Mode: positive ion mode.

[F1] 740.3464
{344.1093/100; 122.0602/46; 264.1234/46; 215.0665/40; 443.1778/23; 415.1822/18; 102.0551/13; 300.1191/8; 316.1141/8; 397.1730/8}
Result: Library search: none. No confident formula. Low-mass fragments fit 122.0602 C7H8NO+, 102.0551 C4H8NO2+. It comes off at 3.3 min.

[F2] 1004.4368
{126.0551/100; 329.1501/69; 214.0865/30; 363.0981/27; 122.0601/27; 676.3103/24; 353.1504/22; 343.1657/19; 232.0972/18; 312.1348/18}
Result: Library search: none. No confident formula. Low-mass fragments fit 126.0551 C6H8NO2+, 122.0601 C7H8NO+. It comes off at 3.3 min.

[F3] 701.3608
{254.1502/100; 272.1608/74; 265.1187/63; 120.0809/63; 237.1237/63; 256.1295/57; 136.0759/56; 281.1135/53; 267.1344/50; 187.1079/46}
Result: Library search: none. Ranked ion formulas (unconfirmed): C32H53N4O13+ (96% of fragment height). Low-mass fragments fit 136.0759 C8H10NO+, 120.0809 C8H10N+. It comes off at 3.3 min.

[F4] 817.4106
{292.1295/100 (C14H18N3O4+); 309.1562/65; 408.2245/49; 221.0924/41 (C11H13N2O3+); 391.1981/41; 229.1186/37 (C10H17N2O4+); 281.1612/30 (C13H21N4O3+); 293.1136/22 (C14H17N2O5+); 238.1190/18 (C11H16N3O3+); 201.1234/14 (C9H17N2O3+)}
Result: Best ion formula, uncertain: C38H57N8O12+. It comes off at 3.4 min.

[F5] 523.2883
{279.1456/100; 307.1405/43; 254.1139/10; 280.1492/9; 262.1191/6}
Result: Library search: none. No confident formula. It comes off at 3.4 min.

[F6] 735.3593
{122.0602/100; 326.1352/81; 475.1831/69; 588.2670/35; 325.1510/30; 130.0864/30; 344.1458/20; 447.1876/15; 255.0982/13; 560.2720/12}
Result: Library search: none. No confident formula. Low-mass fragments fit 130.0864 C6H12NO2+, 122.0602 C7H8NO+. It comes off at 3.5 min.

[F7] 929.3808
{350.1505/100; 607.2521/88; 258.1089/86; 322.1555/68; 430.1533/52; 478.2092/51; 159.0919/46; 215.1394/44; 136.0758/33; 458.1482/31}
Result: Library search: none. No confident formula. Low-mass fragments fit 159.0919 C10H11N2+, 136.0758 C8H10NO+. It comes off at 3.5 min.

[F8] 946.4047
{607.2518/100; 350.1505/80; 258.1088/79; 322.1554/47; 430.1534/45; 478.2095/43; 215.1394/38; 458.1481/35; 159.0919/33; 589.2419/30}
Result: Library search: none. No confident formula. Low-mass fragments fit 159.0919 C10H11N2+. It comes off at 3.5 min.

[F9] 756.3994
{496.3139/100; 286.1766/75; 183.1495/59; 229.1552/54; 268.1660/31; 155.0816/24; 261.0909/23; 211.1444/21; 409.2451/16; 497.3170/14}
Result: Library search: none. No confident formula. Low-mass fragments fit 155.0816 C7H11N2O2+. It comes off at 3.5 min.

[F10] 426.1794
{159.0919/100 (C10H11N2+); 205.0974/95 (C11H13N2O2+); 272.1761/90 (C16H22N3O+); 318.1817/70 (C17H24N3O3+); 188.0708/52 (C11H10NO2+); 141.1024/30 (C7H13N2O+); 300.1711/23 (C17H22N3O2+); 194.0943/14 (C7H17NO3P+); 187.0868/13 (C11H11N2O+); 273.1797/9}
Result: Tentatively CCOP(=O)(O)NC(CC(C)C)C(=O)NC(Cc1c[nH]c2ccccc12)C(=O)O or a related isomer (C19H28N3O6P, [M+H]+). It comes off at 3.5 min.
Chance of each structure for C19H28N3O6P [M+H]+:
CCOP(=O)(O)NC(CC(C)C)C(=O)NC(Cc1c[nH]c2ccccc12)C(=O)O, p=0.35
not listed, p=0.65

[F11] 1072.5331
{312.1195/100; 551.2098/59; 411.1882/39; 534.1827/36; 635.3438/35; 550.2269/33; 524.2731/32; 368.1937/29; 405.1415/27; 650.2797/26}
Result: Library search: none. No confident formula. It comes off at 3.5 min.

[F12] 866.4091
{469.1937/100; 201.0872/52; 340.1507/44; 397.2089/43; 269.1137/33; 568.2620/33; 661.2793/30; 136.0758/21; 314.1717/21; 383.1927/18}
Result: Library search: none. No confident formula. Low-mass fragments fit 136.0758 C8H10NO+. It comes off at 3.6 min.

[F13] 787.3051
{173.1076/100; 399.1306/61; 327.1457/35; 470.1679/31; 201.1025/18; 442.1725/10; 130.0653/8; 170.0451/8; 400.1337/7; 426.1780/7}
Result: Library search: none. No confident formula. Low-mass fragments fit 173.1076 C11H13N2+, 170.0451 C7H8NO4+, 130.0653 C9H8N+. It comes off at 3.6 min.

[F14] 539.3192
{221.0925/100 (C11H13N2O3+); 292.1296/95 (C14H18N3O4+); 309.1562/75 (C14H21N4O4+); 281.1613/57 (C13H21N4O3+); 264.1346/42 (C13H18N3O3+); 238.1189/31 (C11H16N3O3+); 495.2720/19; 408.2250/17 (C19H30N5O5+); 521.3081/12 (C25H41N6O6+ (H2O lost)); 195.1130/11 (C10H15N2O2+)}
Result: Best ion formula, uncertain: C25H43N6O7+. It comes off at 3.6 min.

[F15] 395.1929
{278.1504/100 (C14H20N3O3+); 250.1554/40 (C13H20N3O2+); 181.0974/18 (C9H13N2O2+); 199.1080/13 (C9H15N2O3+); 306.1454/12 (C15H20N3O4+ (C3H7NO2 lost)); 279.1540/10; 152.0570/7; 222.1604/4 (C12H20N3O+)}
Result: C18H27N4O6+; most likely C18H26N4O6 as [M+H]+. No structure assigned. It comes off at 3.6 min.

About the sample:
Sample origin: Tumebacillus sp. BK434
MS platform: Q Exactive
Preparation in this study: Culture supernatant dried, extracted with methanol:water 1:1; reverse phase C18 LC-MS/MS on Q Exactive, positive electrospray ionization.
Method: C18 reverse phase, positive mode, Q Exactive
Extract: methanol-water (1:1)
Medium: R2A
Strain: Tumebacillus sp. BK434
Material: culture supernatant
Data set: Populus trees 153 microbial isolates
Keywords: Populus tree, Plant-microbiome
Repository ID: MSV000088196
